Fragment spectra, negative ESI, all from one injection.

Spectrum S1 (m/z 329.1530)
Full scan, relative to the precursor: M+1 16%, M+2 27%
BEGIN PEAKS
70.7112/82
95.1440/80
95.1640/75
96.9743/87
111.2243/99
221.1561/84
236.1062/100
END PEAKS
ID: Tentative composition C17H26ClO4-. This scan alone may not settle the call. Much of the strong signal is not assigned to this ion. Retention 19.9 min. Energy setting: 77.

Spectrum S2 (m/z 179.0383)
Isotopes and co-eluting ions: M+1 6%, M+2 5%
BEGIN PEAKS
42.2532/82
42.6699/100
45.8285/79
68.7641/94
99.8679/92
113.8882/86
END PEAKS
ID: Ion formula C6H11O4S-; adduct and structure open. This scan alone may not settle the call. Much of the strong signal is not assigned to this ion. Retention 19.9 min. Energy setting: 77.

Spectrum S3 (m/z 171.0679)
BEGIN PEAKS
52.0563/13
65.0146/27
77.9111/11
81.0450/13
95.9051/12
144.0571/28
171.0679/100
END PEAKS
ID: Neutral losses: HCN to 144.0571. Ion C9H7N4-, likely [M-H]- of C9H8N4; structure open. Estimated probability 0.71. The spectrum may be mixed. Retention 19.9 min. Energy setting: 77.
Possible structures for C9H8N4 [M-H]- (probability): 0.09 2-ethylpropane-1,1,3,3-tetracarbonitrile, CCC(C(C#N)C#N)C(C#N)C#N | 0.04 CC(CC(C#N)C#N)C(C#N)C#N (in silico) | 0.87 something else

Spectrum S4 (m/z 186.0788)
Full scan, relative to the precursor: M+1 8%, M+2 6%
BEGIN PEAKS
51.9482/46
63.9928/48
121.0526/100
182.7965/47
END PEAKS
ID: Tentative composition C9H8N5-. Much of the strong signal is not assigned to this ion. Retention 19.9 min. Energy setting: 77.

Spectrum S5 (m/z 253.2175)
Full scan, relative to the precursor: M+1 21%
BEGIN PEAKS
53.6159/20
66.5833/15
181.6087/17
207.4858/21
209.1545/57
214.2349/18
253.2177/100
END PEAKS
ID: Ion formula C16H29O2-; adduct and structure open. This scan alone may not settle the call. Retention 19.9 min. Energy setting: 77.

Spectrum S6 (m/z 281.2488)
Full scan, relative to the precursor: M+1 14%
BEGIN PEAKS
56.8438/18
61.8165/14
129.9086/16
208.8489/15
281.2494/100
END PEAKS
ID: Ion formula C18H33O2-; adduct and structure open. This scan alone may not settle the call. Retention 19.9 min. Energy setting: 77.

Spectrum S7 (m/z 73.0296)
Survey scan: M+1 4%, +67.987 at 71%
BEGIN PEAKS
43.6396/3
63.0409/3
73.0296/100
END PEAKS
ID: Ion formula C3H5O2-; adduct and structure open. This scan alone may not settle the call. Retention 19.9 min. Energy setting: 77.

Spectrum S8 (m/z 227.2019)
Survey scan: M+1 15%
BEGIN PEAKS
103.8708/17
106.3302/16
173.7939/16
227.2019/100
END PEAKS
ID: Ion formula C14H27O2-; adduct and structure open. This scan alone may not settle the call. Retention 19.9 min. Energy setting: 77.

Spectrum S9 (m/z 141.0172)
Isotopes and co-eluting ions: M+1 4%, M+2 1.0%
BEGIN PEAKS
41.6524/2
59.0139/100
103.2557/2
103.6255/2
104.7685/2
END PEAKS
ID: Tentative composition C4H6NaO4-. This ion alone may not settle the call. Estimated probability 0.88. Retention 19.9 min. Energy setting: 77.

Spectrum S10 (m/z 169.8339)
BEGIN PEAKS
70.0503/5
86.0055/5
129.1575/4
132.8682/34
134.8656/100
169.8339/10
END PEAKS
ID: Likely inorganic or metal-containing ion. Estimated probability 0.65. Retention 19.9 min. Energy setting: 77.

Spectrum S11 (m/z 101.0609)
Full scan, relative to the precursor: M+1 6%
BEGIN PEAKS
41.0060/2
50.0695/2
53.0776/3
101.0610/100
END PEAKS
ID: Ion formula C5H9O2-; adduct and structure open. Retention 19.9 min. Energy setting: 77.

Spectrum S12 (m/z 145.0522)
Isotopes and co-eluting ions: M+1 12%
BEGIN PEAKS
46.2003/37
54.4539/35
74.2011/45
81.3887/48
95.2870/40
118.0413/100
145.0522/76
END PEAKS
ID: Neutral losses: HCN to 118.0413. Ion formula C7H5N4-; adduct and structure open. This scan alone may not settle the call. Much of the strong signal is not assigned to this ion. Retention 19.9 min. Energy setting: 77.

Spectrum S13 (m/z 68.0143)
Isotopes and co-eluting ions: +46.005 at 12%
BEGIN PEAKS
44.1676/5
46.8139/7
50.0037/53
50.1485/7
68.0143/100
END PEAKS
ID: Neutral losses: H2O to 50.0037. Ion C3H2NO-, likely [M-H]- of C3H3NO; structure open. This scan alone may not settle the call. Estimated probability 0.86. Retention 19.9 min. Energy setting: 77.

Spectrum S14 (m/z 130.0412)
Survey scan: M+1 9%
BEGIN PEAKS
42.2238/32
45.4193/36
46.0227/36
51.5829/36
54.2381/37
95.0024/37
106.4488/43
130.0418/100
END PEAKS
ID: Ion formula C7H4N3-; adduct and structure open. This scan alone may not settle the call. Much of the strong signal is not assigned to this ion. Retention 19.9 min. Energy setting: 77.

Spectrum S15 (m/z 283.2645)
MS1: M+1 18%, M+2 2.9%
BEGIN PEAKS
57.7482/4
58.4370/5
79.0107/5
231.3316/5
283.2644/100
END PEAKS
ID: Ion formula C18H35O2-; adduct and structure open. This scan alone may not settle the call. Retention 19.9 min. Energy setting: 77.

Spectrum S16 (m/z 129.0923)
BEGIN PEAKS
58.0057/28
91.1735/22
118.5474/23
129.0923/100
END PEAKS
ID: Tentative composition C7H13O2-. This scan alone may not settle the call. Retention 20.0 min. Energy setting: 77.

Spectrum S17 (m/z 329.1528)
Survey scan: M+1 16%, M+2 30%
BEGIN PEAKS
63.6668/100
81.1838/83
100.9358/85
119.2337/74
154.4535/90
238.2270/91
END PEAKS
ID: Tentative composition C17H26ClO4-. This scan alone may not settle the call. Much of the strong signal is not assigned to this ion. Retention 20.0 min. Energy setting: 77.

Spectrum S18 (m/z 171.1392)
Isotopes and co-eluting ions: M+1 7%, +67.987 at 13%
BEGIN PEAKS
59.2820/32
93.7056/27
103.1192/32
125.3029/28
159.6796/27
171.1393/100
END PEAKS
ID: Ion formula C10H19O2-; adduct and structure open. This scan alone may not settle the call. Much of the strong signal is not assigned to this ion. Retention 20.0 min. Energy setting: 77.

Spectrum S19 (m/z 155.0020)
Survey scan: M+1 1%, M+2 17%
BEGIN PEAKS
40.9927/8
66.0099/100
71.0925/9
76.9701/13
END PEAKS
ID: Tentative composition C3H7O5S-. This scan alone may not settle the call. Much of the strong signal is not assigned to this ion. Retention 20.0 min. Energy setting: 77.

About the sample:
Organism: Escherichia coli
Acquired on: Thermo Orbitrap Exploris 240
Run details: material: bacterial cell pellet; dose: 4x MIC; time: 2 h; strain: clinical isolate
Title: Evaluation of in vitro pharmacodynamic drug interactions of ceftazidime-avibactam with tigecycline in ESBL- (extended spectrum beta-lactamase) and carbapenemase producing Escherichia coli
